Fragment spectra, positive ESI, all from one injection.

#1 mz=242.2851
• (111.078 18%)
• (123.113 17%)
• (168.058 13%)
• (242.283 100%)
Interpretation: Best ion formula, uncertain: C16H36N+. Retention time: 7.1 min.

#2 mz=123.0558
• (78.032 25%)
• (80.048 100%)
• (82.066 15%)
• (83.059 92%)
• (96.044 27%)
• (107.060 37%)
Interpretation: Likely Nicotinamide, NC(=O)c1cccnc1 (C6H6N2O, [M+H]+). Likely class: Pyridines and derivatives. A better scan would help confirm this. Retention time: 7.8 min.
Structure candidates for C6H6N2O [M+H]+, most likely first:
- Nicotinamide, NC(=O)c1cccnc1, p=0.77
- other, p=0.23
Peak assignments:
- 80.048: C5H6N+ loss of HNCO
- 96.044: C5H6NO+ loss of HCN

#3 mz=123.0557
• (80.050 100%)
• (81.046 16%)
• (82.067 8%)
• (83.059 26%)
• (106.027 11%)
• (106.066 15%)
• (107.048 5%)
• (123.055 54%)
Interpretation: Likely formula C6H6N2O ([M+H]+, ion C6H7N2O+). A better scan would help confirm this. Retention time: 7.2 min.
Structure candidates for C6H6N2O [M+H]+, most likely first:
- Nicotinamide, NC(=O)c1cccnc1, p=0.30
- Isonicotinamide, NC(=O)c1ccncc1, p=0.20
- 2H-imidazo[5,1-b][1,3]oxazine, C1=Cn2cncc2OC1, p=0.05
- other, p=0.45
Peak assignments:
- 80.050: C5H6N+ loss of HNCO
- 81.046: C4H5N2+ loss of C2H2O
- 123.055: C6H7N2O+ precursor

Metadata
Instrument: maXis
Run type: blank
Study: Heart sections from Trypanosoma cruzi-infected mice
